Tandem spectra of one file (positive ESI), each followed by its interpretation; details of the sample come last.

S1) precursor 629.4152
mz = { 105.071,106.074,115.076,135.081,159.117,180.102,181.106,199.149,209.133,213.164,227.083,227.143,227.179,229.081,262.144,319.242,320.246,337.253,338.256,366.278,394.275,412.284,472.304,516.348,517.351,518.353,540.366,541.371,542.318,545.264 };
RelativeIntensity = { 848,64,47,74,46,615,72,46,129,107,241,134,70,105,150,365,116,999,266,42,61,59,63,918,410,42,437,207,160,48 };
label = ["C8H9+","","C6H11O2+","C9H11O+","C12H15+","C10H14NO2+","","C15H19+","C16H17+","C16H21+","","C16H19O+","C17H23+","","C15H20NO3+","C24H31+","","C24H33O+","","","C26H36NO2+","","","C34H46NO3+ loss of C2H11NO4","","","","","",""]
Assignment: Ion C36H57N2O7+, likely [M+NH4]+ of C36H53NO7; structure open. tR 13.8 min.

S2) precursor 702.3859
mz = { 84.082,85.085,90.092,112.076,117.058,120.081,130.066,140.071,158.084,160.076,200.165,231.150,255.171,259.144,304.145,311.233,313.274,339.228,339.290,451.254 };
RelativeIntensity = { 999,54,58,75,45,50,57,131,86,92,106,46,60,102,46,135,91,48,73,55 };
label = ["C5H10N+","","C4H12NO+","C6H10NO+","","C8H10N+","C9H8N+","C7H10NO2+","","C10H10NO+","C11H22NO2+","C14H19N2O+","C13H23N2O3+","C15H19N2O2+","C19H18N3O+","C17H31N2O3+","C19H37O3+","C18H31N2O4+","C21H39O3+","C22H35N4O6+"]
Assignment: Tentative composition C39H52N5O7+. tR 13.9 min.

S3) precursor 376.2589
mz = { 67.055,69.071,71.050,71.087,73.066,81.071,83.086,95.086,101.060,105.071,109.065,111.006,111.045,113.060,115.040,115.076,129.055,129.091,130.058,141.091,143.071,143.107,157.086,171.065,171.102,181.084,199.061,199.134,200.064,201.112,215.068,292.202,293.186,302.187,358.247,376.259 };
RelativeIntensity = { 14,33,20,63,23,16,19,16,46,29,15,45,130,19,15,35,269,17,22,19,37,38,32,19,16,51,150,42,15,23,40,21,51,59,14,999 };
label = ["C5H7+","C5H9+","C4H7O+","C5H11+","C4H9O+","C6H9+","C6H11+","C7H11+","C5H9O2+","C8H9+","C7H9O+","C3HN3O2+•","C6H7O2+","C6H9O2+","C5H7O3+","C6H11O2+","C6H9O3+","C7H13O2+","","C8H13O2+","","C8H15O2+","C8H13O3+","","C9H15O3+","C8H11N3O2+•","","C11H19O3+ loss of C10H15N3","","","","C16H26N3O2+ loss of C5H8O","C16H25N2O3+ loss of C5H9N","C17H24N3O2+ loss of C4H10O","","C21H34N3O3+ (precursor)"]
Assignment: Ion C21H34N3O3+, likely [M+H]+ of C21H33N3O3; structure open. tR 13.9 min.
Candidates for C21H33N3O3 [M+H]+, with the chance of each: CC(C)(C)C(=O)Nc1cc(NC(=O)C(C)(C)C)cc(NC(=O)C(C)(C)C)c1, p=0.13; not listed, p=0.87

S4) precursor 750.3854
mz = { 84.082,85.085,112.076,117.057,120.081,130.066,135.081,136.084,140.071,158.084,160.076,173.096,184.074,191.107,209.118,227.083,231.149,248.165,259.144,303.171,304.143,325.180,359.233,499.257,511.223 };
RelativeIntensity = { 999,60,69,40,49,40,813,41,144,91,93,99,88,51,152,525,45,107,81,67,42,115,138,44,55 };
label = ["C5H10N+","","C6H10NO+","","C8H10N+","C9H8N+","C9H11O+","","C7H10NO2+","","C10H10NO+","C12H13O+","","C12H15O2+","C12H17O3+","","C14H19N2O+","C15H22NO2+","C15H19N2O2+","C17H23N2O3+","","C21H25O3+","C21H31N2O3+","C26H35N4O6+","C31H31N2O5+"]
Assignment: Tentative composition C43H52N5O7+. tR 13.9 min.

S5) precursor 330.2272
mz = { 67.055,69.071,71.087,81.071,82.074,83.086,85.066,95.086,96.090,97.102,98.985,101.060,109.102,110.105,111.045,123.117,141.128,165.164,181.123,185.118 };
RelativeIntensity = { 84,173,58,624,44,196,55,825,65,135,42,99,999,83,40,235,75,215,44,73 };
label = ["C5H7+","C5H9+","C5H11+","C6H9+","","C6H11+","C5H9O+","C7H11+","","C7H13+","","C5H9O2+","C8H13+","","C6H7O2+","C9H15+","C9H17O+ loss of C8H15NO4","C12H21+ loss of C5H11NO5","C11H17O2+ loss of C6H15NO3","C10H17O3+ loss of C7H15NO2"]
Assignment: Ion C17H32NO5+, likely [M+NH4]+ of C17H28O5; structure open. tR 13.9 min.

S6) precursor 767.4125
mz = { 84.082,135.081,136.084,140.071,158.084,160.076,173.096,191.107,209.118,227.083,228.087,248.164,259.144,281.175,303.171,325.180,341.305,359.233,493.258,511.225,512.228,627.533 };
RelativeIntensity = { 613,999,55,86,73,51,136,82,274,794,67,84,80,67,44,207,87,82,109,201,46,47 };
label = ["C5H10N+","C9H11O+","","C7H10NO2+","","C10H10NO+","C12H13O+","C12H15O2+","C12H17O3+","","","C15H22NO2+","C15H19N2O2+","C16H25O4+","C17H23N2O3+","C21H25O3+","C21H41O3+","C21H31N2O3+","","C31H31N2O5+","",""]
Assignment: Tentative composition C43H55N6O7+. tR 13.9 min.

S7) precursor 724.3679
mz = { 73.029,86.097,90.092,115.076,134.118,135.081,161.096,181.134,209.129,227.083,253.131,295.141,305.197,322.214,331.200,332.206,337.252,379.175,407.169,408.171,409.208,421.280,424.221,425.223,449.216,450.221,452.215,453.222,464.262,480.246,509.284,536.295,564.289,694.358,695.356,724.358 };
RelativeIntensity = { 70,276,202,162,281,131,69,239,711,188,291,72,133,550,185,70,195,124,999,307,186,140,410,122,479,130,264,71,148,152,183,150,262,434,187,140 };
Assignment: Mass differences fit CH2O to 694.358. Small ions: 135.081 C9H11O+, 134.118 C6H16NO2+, 115.076 C6H11O2+, 90.092 C4H12NO+, 86.097 C5H12N+, 73.029 C3H5O2+. Formula: undetermined. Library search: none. tR 13.9 min.

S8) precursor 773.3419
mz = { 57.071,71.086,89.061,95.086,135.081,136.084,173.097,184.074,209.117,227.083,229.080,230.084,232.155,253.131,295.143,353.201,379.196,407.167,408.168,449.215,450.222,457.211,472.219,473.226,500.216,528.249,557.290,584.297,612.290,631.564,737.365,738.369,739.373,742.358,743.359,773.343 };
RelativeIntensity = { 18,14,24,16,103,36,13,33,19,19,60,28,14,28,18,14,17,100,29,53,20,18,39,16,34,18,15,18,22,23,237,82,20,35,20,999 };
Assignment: Mass differences fit HCl to 737.365. Small ions: 135.081 C9H11O+, 95.086 C7H11+, 89.061 C4H9O2+, 71.086 C5H11+. Formula: undetermined. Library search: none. tR 13.9 min.

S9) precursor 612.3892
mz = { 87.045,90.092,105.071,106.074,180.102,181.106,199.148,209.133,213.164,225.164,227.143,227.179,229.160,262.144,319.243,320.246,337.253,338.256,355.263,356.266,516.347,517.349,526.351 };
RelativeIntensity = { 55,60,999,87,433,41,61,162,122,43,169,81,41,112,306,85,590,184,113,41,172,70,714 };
label = ["C4H7O2+","C4H12NO+","C8H9+","","C10H14NO2+","","C15H19+","C16H17+","C16H21+","C17H21+","C16H19O+","C17H23+","C16H21O+","C15H20NO3+","C24H31+","","C24H33O+","","C24H35O2+","","C34H46NO3+ loss of C2H8O4","",""]
Assignment: Ion C36H54NO7+, likely [M+H]+ of C36H53NO7; structure open. tR 13.9 min.

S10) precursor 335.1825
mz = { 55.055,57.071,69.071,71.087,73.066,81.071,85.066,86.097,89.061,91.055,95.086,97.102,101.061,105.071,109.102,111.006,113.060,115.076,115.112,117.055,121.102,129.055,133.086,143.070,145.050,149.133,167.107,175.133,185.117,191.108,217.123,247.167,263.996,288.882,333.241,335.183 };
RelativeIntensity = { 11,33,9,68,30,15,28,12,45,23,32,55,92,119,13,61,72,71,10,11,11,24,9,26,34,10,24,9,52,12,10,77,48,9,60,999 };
label = ["C4H7+","C4H9+","C5H9+","C5H11+","C4H9O+","C6H9+","C5H9O+","","","C7H7+","C7H11+","C7H13+","C5H9O2+","C8H9+","C8H13+","C3H4NaO3+","C6H9O2+","C6H11O2+","C7H15O+","C5H9O3+","C9H13+","C6H9O3+","","","C6H9O4+ loss of C11H19NaO","C11H17+ loss of C6H11NaO5","C10H15O2+ loss of C7H13NaO3","C9H19O3+ loss of C8H9NaO2","C10H17O3+ loss of C7H11NaO2","","C14H17O2+ loss of C3H11NaO3","C14H24NaO2+ loss of C3H4O3","","","","C17H28NaO5+ (precursor)"]
Assignment: Ion C17H28NaO5+, likely [M+Na]+ of C17H28O5; structure open. tR 13.9 min.

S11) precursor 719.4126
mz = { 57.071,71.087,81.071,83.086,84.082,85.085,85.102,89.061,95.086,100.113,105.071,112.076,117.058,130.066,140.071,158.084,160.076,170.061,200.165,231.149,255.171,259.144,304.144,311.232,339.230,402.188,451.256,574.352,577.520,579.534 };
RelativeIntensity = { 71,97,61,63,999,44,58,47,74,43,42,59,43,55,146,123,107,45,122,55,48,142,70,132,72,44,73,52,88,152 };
label = ["C4H9+","C5H11+","C6H9+","C6H11+","C5H10N+","","C6H13+","","C7H11+","C6H14N+","C8H9+","C6H10NO+","","C9H8N+","C7H10NO2+","C10H10N2+•","C10H10NO+","C11H8NO+","C11H22NO2+","","C13H23N2O3+","C15H19N2O2+","C19H18N3O+","","","","C22H35N4O6+","","",""]
Assignment: Tentative composition C39H55N6O7+. tR 13.9 min.

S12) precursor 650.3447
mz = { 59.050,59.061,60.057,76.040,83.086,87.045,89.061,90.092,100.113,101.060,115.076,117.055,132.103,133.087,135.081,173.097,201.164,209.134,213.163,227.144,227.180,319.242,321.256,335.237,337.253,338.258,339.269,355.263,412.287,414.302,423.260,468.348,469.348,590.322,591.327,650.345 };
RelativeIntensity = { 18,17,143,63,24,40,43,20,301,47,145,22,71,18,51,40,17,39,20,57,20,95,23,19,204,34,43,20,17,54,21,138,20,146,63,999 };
label = ["C3H7O+","","","C2H6NO2+","C6H11+","C4H7O2+","","C4H12NO+","C6H14N+","C5H9O2+","C6H11O2+","C5H9O3+","C6H14NO2+","","C9H11O+","C12H13O+","C15H21+","C16H17+","","C16H19O+","C17H23+","","C19H38KO+","","","","C24H35O+","","C26H38NO3+","C26H40NO3+","","","C34H45O+ loss of C2H8KNO6","","","C36H53KNO7+ (precursor)"]
Assignment: Ion C36H53KNO7+, likely [M+K]+ of C36H53NO7; structure open. Another ion of the same compound would help confirm this. tR 13.9 min.

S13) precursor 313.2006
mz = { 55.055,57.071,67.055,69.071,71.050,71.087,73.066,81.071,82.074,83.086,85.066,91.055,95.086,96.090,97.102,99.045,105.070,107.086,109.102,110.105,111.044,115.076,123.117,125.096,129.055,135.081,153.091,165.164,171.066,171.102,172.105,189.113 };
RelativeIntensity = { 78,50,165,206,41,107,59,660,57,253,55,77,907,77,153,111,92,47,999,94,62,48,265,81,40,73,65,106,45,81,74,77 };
label = ["C4H7+","","C5H7+","C5H9+","C4H7O+","C5H11+","C4H9O+","C6H9+","","C6H11+","C5H9O+","C7H7+","C7H11+","","C7H13+","C5H7O2+","C8H9+","C8H11+","C8H13+","","C6H7O2+","C6H11O2+ loss of C11H18O3","C9H15+ loss of C8H14O5","C8H13O+ loss of C9H16O4","C6H9O3+ loss of C11H20O2","C9H11O+ loss of C8H18O4","C9H13O2+ loss of C8H16O3","C12H21+ loss of C5H8O5","C8H11O4+ loss of C9H18O","C9H15O3+ loss of C8H14O2","","C9H17O4+ loss of C8H12O"]
Assignment: Ion C17H29O5+, likely [M+H]+ of C17H28O5; structure open. tR 13.9 min.

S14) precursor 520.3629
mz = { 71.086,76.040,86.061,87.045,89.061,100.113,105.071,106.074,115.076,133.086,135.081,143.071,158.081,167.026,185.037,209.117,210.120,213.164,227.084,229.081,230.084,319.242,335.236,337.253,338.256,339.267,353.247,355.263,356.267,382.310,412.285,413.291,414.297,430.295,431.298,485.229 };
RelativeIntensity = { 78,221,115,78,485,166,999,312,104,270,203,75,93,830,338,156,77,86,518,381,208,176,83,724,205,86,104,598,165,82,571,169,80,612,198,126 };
label = ["C5H11+","C2H6NO2+","C4H8NO+","C4H7O2+","","C6H14N+","C8H9+","","C6H11O2+","","C9H11O+","","C7H12NO3+","","","C12H17O3+","","C16H21+","","","","","","","","","","C24H35O2+ loss of C6H15NO4","","C26H40NO+ loss of C4H10O5","C23H40O6+•","C23H41O6+ loss of C7H9N","","C26H40NO4+ loss of C4H10O2","",""]
Assignment: Tentative composition C30H50NO6+. Another ion of the same compound would help confirm this. tR 13.9 min.

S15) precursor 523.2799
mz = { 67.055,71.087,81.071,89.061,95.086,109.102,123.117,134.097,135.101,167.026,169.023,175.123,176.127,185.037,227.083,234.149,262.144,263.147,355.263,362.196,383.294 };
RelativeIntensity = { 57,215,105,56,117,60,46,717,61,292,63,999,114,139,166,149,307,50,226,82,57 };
label = ["C5H7+","C5H11+","C6H9+","","C7H11+","C8H13+","C9H15+","C9H12N+","","","","C11H15N2+","","","","C14H20NO2+","C15H20NO3+","","C24H35O2+ loss of C6H4N2O4","C20H28NO5+ loss of C10H11NO",""]
Assignment: Tentative composition C30H39N2O6+. tR 13.9 min.

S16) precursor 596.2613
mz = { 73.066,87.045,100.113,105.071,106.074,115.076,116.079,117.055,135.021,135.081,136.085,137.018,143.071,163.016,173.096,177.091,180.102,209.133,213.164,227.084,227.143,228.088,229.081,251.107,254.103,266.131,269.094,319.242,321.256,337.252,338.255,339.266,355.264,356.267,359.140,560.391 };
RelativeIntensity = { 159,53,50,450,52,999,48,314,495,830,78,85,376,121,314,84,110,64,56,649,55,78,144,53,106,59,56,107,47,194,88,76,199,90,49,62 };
label = ["C4H9O+","C4H7O2+","","C8H9+","","C6H11O2+","","C5H9O3+","C5H8ClO2+","C9H11O+","","","","C6H8ClO3+","C12H13O+","C11H13O2+","C10H14NO2+","C16H17+","C16H21+","C12H16ClO2+","C16H19O+","","","C17H15O2+","C12H16NO5+","C15H21ClNO+","C14H18ClO3+","C24H31+","","","","","C24H35O2+","","C21H24ClO3+",""]
Assignment: Ion C30H43ClNO9+, likely [M+NH4]+ of C30H39ClO9; structure open. Likely class: Benzene and substituted derivatives. tR 13.9 min.

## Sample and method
Sample origin: Fusarium fujikuroi
Acquired on: Q Exactive
Treatment: unconditioned medium control
Material: culture extract
Medium: high-nitrogen ICI medium (60 mM NH4NO3)
Dataset: Fusarium
Repository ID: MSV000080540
